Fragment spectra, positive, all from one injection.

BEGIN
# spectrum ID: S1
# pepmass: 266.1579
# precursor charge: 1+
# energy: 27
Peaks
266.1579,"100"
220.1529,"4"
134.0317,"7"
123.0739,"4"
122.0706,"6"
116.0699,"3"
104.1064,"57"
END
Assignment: Likely formula C11H24NO6 ([M]+, ion C11H24NO6+). This scan alone may not settle the call. Estimated probability 0.75. RT 0.5 min.
Ranked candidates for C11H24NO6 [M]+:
  C[N+](C)(C)CCOC1OC(CO)C(O)C(O)C1O 0.42
  C[N+](C)(C)CCOCC1OC(O)C(O)C(O)C1O 0.06
  C[N+](C)(C)CCOC1(CO)OC(CO)C(O)C1O (in silico) 0.03
  none of these 0.49
Peak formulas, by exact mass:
  104.1064 C5H14NO+
  116.0699 C5H10NO2+
  220.1529 C10H22NO4+ loss of CH2O2
  266.1579 precursor

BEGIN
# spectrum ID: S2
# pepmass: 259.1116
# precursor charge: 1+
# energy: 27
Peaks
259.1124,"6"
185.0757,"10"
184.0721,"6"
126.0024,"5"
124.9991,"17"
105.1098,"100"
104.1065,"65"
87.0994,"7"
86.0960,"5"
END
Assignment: Ion formula probably C8H21NO6P+. What was isolated is the M+1 isotope of that ion. RT 0.6 min.

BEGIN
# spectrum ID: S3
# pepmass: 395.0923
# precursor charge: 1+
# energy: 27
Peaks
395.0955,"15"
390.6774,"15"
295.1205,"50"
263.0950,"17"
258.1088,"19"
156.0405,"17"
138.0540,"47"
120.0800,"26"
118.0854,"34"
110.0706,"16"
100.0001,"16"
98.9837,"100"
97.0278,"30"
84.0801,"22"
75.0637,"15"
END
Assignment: By mass alone: 120.0800 C8H10N+, 118.0854 C5H12NO2+, 84.0801 C5H10N+. Possible markers: 120.0800 (phenylalanine immonium), 84.0801 (lysine or pipecolate immonium). RT 0.6 min.

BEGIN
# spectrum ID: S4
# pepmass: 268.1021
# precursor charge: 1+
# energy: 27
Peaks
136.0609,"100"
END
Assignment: Likely Adenosine, Nc1ncnc2c1ncn2C1OC(CO)C(O)C1O (C10H13N5O4, [M+H]+). Estimated probability 0.81. RT 0.6 min.
Ranked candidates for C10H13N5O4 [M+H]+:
  Adenosine, Nc1ncnc2c1ncn2C1OC(CO)C(O)C1O 0.81
  none of these 0.19
Peak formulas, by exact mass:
  136.0609 C5H6N5+ protonated adenine

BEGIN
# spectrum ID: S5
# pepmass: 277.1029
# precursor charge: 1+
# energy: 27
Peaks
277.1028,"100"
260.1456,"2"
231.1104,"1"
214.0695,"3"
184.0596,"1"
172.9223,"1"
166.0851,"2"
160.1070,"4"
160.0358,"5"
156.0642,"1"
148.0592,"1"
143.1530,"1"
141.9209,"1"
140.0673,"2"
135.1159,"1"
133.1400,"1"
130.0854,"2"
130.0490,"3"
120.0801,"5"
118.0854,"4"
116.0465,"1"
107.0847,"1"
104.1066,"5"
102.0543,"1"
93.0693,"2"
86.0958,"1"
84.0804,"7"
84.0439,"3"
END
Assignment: Ion formula probably C10H17N2O7+. This spectrum alone may not be enough to confirm it. Estimated probability 0.68. RT 0.6 min.
Ranked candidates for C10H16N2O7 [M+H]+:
  .gamma.-Glutamyl-L-glutamic Acid, NC(CCC(=O)NC(CCC(=O)O)C(=O)O)C(=O)O 0.27
  Glu-glu, NC(CCC(=O)O)C(=O)NC(CCC(=O)O)C(=O)O 0.04
  none of these 0.69
Peak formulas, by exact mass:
  84.0439 C4H6NO+
  84.0804 C5H10N+
  86.0958 C5H12N+
  93.0693 C7H9+
  102.0543 C4H8NO2+
  104.1066 C5H14NO+
  107.0847 C8H11+
  118.0854 C5H12NO2+
  120.0801 C8H10N+
  130.0490 C5H8NO3+
  130.0854 C6H12NO2+
  148.0592 C5H10NO4+
  156.0642 C7H10NO3+
  166.0851 C9H12NO2+
  184.0596 C8H10NO4+ loss of C2H7NO3
  214.0695 C9H12NO5+ loss of CH5NO2
  277.1028 precursor

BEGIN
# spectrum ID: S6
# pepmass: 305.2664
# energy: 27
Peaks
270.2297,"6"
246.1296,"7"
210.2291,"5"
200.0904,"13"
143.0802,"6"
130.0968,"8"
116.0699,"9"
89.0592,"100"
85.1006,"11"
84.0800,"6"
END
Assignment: Likely formula C17H36O4 ([M+H]+, ion C17H37O4+). Class: Organooxygen compounds. This scan alone may not settle the call. Estimated probability 0.87. RT 0.6 min.
Ranked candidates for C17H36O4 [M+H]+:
  CCCCCCCCCCOCCOCCOCC(C)O (in silico) 0.14
  none of these 0.86
Peak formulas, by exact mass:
  85.1006 C6H13+

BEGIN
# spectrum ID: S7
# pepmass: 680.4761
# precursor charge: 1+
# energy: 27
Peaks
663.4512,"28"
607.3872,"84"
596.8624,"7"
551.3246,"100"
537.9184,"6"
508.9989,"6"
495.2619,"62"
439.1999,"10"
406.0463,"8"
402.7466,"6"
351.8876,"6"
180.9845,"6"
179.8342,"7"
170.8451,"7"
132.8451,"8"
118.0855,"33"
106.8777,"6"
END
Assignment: Tentatively Tris(2,4-di-tert-butylphenyl)phosphate, CC(C)(C)c1ccc(OP(=O)(Oc2ccc(C(C)(C)C)cc2C(C)(C)C)Oc2ccc(C(C)(C)C)cc2C(C)(C)C)c(C(C)(C)C)c1 (C42H63O4P, [M+NH4]+). Class: Organic phosphoric acids and derivatives. Estimated probability 0.61. RT 0.6 min.
Ranked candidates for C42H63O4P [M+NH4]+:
  Tris(2,4-di-tert-butylphenyl)phosphate, CC(C)(C)c1ccc(OP(=O)(Oc2ccc(C(C)(C)C)cc2C(C)(C)C)Oc2ccc(C(C)(C)C)cc2C(C)(C)C)c(C(C)(C)C)c1 0.61
  none of these 0.39
Peak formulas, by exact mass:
  439.1999 C26H32O4P+
  495.2619 C30H40O4P+
  551.3246 C34H48O4P+
  607.3872 C38H56O4P+ loss of C4H11N
  663.4512 C42H64O4P+ loss of NH3

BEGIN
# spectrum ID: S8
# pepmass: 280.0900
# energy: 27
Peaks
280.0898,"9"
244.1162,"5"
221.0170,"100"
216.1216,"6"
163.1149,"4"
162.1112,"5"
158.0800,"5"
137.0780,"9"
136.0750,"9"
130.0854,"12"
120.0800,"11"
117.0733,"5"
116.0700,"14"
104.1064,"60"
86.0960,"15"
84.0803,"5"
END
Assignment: Likely Glycero-3-phosphocholine, C[N+](C)(C)CCOP(=O)([O-])OCC(O)CO (C8H20NO6P, [M+Na]+). Class: Glycerophospholipids. Estimated probability 0.79. RT 0.6 min.
Ranked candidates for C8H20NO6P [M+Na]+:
  Glycero-3-phosphocholine, C[N+](C)(C)CCOP(=O)([O-])OCC(O)CO 0.79
  none of these 0.21
Peak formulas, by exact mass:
  84.0803 C5H10N+
  86.0960 C5H12N+
  104.1064 C5H14NO+ choline
  116.0700 C5H10NO2+
  120.0800 C8H10N+
  130.0854 C6H12NO2+
  136.0750 C8H10NO+
  158.0800 C7H12NO3+
  162.1112 C7H16NO3+
  221.0170 C5H11NaO6P+ (piece *CCOP(=O)([O-])OCC(O)CO)
  280.0898 precursor

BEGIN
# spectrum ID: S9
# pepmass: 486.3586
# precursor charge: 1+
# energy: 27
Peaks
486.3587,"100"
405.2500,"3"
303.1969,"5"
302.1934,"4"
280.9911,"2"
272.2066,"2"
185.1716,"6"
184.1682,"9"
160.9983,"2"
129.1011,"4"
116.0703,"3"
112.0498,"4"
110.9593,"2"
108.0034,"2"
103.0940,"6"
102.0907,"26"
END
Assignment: Likely formula C26H48N2O6 ([M+H]+, ion C26H49N2O6+). What was isolated is the M+1 isotope of that ion. Estimated probability 0.79. RT 0.6 min.

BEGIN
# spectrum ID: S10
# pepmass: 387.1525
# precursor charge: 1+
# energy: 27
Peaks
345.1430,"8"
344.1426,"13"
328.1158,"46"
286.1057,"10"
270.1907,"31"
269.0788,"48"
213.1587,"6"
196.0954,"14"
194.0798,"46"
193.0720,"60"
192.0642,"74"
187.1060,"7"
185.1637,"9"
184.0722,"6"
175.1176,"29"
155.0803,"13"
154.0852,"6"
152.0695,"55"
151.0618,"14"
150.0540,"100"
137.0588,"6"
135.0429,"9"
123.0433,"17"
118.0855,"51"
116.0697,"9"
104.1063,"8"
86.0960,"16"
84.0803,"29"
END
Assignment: [M+H]+ of C20H22N2O6; a weak lead is N-Acetyldopamine dimer-3, CC(=O)NCCc1ccc2c(c1)OC(NC(C)=O)C(c1ccc(O)c(O)c1)O2 or something close to it. Class: Benzodioxanes. This scan alone may not settle the call. Estimated probability 0.51. RT 0.6 min.
Ranked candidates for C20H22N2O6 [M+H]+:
  N-Acetyldopamine dimer-3, CC(=O)NCCc1ccc2c(c1)OC(NC(C)=O)C(c1ccc(O)c(O)c1)O2 0.31
  N-Acetyldopamine dimer-1, CC(=O)NCCc1ccc2c(c1)OC(c1ccc(O)c(O)c1)C(NC(C)=O)O2 0.29
  none of these 0.40
Peak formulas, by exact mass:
  84.0803 C5H10N+
  86.0960 C5H12N+
  104.1063 C5H14NO+
  116.0697 C5H10NO2+
  118.0855 C5H12NO2+
  123.0433 C7H7O2+
  135.0429 C8H7O2+
  137.0588 C8H9O2+
  150.0540 C8H8NO2+
  152.0695 C8H10NO2+
  154.0852 C8H12NO2+
  155.0803 C7H11N2O2+
  187.1060 C8H15N2O3+
  192.0642 C10H10NO3+
  194.0798 C10H12NO3+
  196.0954 C10H14NO3+
  269.0788 C16H13O4+
  286.1057 C16H16NO4+
  328.1158 C18H18NO5+ loss of C2H5NO
  345.1430 C18H21N2O5+ loss of C2H2O

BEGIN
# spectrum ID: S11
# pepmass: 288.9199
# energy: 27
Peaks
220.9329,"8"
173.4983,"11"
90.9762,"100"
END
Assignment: Reads as inorganic or metal-containing ion. This scan alone may not settle the call. Estimated probability 0.78. RT 0.5 min.

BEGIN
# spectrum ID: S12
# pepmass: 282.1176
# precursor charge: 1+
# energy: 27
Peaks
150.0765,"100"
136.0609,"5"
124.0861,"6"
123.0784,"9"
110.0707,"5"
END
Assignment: Formula candidates: C10H20NO8+, score 0.40. RT 0.6 min.

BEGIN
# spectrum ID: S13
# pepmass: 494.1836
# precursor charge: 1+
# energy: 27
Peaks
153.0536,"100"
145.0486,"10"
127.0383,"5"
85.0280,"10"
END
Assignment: Likely formula C20H28O13 ([M+NH4]+, ion C20H32NO13+). This scan alone may not settle the call. Estimated probability 0.92. RT 0.6 min.
Peak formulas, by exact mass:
  85.0280 C4H5O2+
  127.0383 C6H7O3+
  145.0486 C6H9O4+
  153.0536 C8H9O3+

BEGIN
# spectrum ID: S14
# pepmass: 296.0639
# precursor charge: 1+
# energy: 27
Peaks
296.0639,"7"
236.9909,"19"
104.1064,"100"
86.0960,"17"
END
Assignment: Likely Glycero-3-phosphocholine, C[N+](C)(C)CCOP(=O)([O-])OCC(O)CO (C8H20NO6P, [M+K]+). Class: Glycerophospholipids. Estimated probability 0.87. RT 0.6 min.
Ranked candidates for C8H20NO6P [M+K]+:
  Glycero-3-phosphocholine, C[N+](C)(C)CCOP(=O)([O-])OCC(O)CO 0.87
  none of these 0.13
Peak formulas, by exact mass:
  86.0960 C5H12N+
  104.1064 C5H14NO+ choline
  236.9909 C5H11KO6P+ (piece *CCOP(=O)([O-])OCC(O)CO)
  296.0639 precursor

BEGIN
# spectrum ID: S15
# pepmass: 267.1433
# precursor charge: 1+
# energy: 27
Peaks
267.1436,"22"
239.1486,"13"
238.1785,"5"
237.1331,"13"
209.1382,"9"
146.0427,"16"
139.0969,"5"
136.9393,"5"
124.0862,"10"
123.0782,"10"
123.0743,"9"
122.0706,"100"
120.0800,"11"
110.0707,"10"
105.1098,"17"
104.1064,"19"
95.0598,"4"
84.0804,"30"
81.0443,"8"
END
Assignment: Ion formula probably C12H19N4O3+. Estimated probability 0.68. The spectrum may be mixed. RT 0.6 min.
Peak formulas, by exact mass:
  81.0443 C4H5N2+
  84.0804 C5H10N+
  95.0598 C5H7N2+
  104.1064 C5H14NO+
  110.0707 C5H8N3+
  120.0800 C8H10N+
  122.0706 C6H8N3+
  124.0862 C6H10N3+
  139.0969 C6H11N4+
  209.1382 C10H17N4O+ loss of C2H2O2
  237.1331 C11H17N4O2+ loss of CH2O
  239.1486 C11H19N4O2+ loss of CO
  267.1436 precursor

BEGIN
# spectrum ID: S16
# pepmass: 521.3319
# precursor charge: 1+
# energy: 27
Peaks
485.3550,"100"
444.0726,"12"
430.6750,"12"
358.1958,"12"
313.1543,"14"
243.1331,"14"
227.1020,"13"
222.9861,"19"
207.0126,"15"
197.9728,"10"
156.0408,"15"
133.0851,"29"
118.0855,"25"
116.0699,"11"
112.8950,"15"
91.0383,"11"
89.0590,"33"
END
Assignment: Ion formula probably C22H50NO12+. What was isolated is the M+1 isotope of that ion. RT 0.6 min.

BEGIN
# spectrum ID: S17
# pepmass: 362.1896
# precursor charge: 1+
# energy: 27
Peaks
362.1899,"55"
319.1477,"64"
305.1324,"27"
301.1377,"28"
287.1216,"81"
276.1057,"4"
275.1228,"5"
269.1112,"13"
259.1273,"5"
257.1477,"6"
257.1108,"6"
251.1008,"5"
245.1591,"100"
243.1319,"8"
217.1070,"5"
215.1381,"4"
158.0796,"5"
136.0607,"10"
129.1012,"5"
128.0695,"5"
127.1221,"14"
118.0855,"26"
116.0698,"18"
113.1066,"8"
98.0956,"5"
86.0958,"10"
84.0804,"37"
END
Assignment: By mass alone: 127.1221 C7H15N2+, 118.0855 C5H12NO2+, 116.0698 C5H10NO2+, 113.1066 C6H13N2+, 98.0956 C6H12N+, 86.0958 C5H12N+, 84.0804 C5H10N+. Possible markers: 84.0804 (lysine or pipecolate immonium). RT 0.6 min.

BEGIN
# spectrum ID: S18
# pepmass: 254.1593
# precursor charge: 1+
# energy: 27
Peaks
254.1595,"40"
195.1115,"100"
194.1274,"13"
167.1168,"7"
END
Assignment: [M+H]+ of C11H19N5O2; a weak lead is Verpacamide A, NC(N)=NCCCC1NC(=O)C2CCCN2C1=O or something close to it. Class: Carboxylic acids and derivatives. Estimated probability 0.60. RT 0.6 min.
Ranked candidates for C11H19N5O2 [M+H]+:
  Verpacamide A, NC(N)=NCCCC1NC(=O)C2CCCN2C1=O 0.60
  none of these 0.40
Peak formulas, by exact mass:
  167.1168 C9H15N2O+ loss of C2H5N3O
  194.1274 C10H16N3O+ loss of CH4N2O
  195.1115 C10H15N2O2+ loss of CH5N3
  254.1595 precursor

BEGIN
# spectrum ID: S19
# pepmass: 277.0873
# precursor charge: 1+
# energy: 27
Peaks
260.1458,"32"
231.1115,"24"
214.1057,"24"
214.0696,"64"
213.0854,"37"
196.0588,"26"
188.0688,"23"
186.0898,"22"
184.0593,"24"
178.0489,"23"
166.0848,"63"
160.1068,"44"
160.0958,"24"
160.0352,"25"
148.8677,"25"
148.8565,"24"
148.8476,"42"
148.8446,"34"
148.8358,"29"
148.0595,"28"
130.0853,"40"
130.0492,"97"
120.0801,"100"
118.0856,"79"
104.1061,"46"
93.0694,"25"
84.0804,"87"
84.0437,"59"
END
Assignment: By mass alone: 93.0694 C7H9+, 84.0804 C5H10N+. Possible markers: 84.0804 (lysine or pipecolate immonium). The spectrum may be mixed. RT 0.6 min.

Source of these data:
Organism or sample type: Helicoverpa armigera
Acquired on: Thermo Fusion Tribrid Orbitrap
Material: whole larvae
Time: early response (0.5-6 h)
Method: positive mode
Medium: artificial diet
Treatment: artificial diet (control)
Sample metadata: sample source: Early
Dataset: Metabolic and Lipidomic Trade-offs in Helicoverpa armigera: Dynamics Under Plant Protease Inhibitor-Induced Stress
